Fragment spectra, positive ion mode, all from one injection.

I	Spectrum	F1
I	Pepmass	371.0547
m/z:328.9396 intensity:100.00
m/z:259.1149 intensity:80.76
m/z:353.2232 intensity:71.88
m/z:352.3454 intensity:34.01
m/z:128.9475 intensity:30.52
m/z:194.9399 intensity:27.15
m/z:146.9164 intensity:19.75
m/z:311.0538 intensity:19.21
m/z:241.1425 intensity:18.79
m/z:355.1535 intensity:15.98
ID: Likely metal adduct ion. A better scan would help confirm this. RT = 2094 s

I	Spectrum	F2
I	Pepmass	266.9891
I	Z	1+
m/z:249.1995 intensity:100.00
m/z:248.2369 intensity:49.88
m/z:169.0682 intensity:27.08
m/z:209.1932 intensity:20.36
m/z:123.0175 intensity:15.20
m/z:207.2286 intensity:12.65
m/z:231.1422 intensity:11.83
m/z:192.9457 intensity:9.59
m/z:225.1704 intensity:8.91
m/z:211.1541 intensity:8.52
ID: Likely inorganic or metal-containing ion. A better scan would help confirm this. RT = 2104 s

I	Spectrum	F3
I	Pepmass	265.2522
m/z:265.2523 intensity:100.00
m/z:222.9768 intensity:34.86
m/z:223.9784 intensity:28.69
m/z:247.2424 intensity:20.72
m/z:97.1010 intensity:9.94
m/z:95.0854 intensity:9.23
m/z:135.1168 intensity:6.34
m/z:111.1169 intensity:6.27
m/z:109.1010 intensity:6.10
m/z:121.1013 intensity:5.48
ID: The ion is C18H33O+. Class: Fatty Acyls. RT = 2067 s.
Peaks:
  265.2523: C18H33O+ precursor
  247.2424: C18H31+ (loss of H2O)
  135.1168: C10H15+ (loss of C8H18O)
  121.1013: C9H13+ (loss of C9H20O)
  111.1169: C8H15+ (loss of C10H18O)
  109.1010: C8H13+ (loss of C10H20O)
  97.1010: C7H13+ (loss of C11H20O)
  95.0854: C7H11+ (loss of C11H22O)

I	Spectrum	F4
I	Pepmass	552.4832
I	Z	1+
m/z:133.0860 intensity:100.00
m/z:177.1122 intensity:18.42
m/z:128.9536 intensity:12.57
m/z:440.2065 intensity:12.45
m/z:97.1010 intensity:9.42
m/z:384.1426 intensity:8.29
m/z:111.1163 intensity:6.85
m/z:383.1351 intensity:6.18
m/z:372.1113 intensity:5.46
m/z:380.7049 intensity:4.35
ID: Ion C30H66NO7+, likely [M+NH4]+ of C30H62O7; structure open. RT = 2128 s.
Chance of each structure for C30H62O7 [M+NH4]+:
  CCCCCCCCCCCCCCCCCCOCCOCCOCCOCCOCCOCCO 44%
  CCCCCCCCCCCCCCCCCCC(O)COCCOCCOCCOCCOCCO 3%
  other 53%
Peaks:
  111.1163: C8H15+
  97.1010: C7H13+

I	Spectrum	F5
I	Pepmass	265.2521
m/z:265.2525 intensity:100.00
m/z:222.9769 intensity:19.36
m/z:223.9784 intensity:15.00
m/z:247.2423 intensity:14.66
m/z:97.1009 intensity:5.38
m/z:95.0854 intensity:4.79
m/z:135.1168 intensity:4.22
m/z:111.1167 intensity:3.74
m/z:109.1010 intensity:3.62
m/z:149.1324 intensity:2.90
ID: The ion is C18H33O+. Class: Fatty Acyls. RT = 2156 s.
Peaks:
  265.2525: C18H33O+ precursor
  247.2423: C18H31+ (loss of H2O)
  149.1324: C11H17+ (loss of C7H16O)
  135.1168: C10H15+ (loss of C8H18O)
  111.1167: C8H15+ (loss of C10H18O)
  109.1010: C8H13+ (loss of C10H20O)
  97.1009: C7H13+ (loss of C11H20O)
  95.0854: C7H11+ (loss of C11H22O)

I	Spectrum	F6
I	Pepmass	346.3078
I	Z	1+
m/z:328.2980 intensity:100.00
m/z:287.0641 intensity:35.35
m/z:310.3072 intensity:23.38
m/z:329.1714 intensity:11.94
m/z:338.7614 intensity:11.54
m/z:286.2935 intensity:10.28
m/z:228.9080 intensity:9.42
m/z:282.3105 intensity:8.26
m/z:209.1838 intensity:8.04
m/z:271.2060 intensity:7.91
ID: Tentatively the lipid FA 21:1 amide (C21H41NO, [M+Na]+). Another ion of the same compound would help confirm this. RT = 2085 s.
Peaks:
  328.2980: C21H39NNa+ (loss of H2O)

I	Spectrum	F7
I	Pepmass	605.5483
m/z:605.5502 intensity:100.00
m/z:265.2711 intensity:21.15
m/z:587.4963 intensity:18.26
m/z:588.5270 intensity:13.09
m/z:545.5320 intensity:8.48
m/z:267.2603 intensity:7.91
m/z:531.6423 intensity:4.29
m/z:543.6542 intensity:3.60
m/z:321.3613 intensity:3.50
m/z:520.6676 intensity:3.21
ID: The ion is C39H73O4+. A better scan would help confirm this. RT = 2130 s

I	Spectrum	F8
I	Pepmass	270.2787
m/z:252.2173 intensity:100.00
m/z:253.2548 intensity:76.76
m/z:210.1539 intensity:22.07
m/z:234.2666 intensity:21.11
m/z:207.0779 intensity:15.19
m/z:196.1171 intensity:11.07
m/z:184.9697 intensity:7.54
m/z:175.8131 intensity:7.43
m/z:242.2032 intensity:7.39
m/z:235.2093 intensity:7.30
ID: Best ion formula, uncertain: C17H36NO+. A better scan would help confirm this. Much of the strong signal is not assigned to this ion. RT = 2182 s

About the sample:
Sample origin: Homo sapiens
MS platform: LTQ Orbitrap Velos
Preparation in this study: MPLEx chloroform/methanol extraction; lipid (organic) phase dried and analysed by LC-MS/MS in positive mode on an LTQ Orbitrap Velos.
Method: lipidomics, positive mode
Time: 24 hours
Material: Calu-3 2B4 cells
Treatment: MERS-CoV expressing RFP infection
Dataset: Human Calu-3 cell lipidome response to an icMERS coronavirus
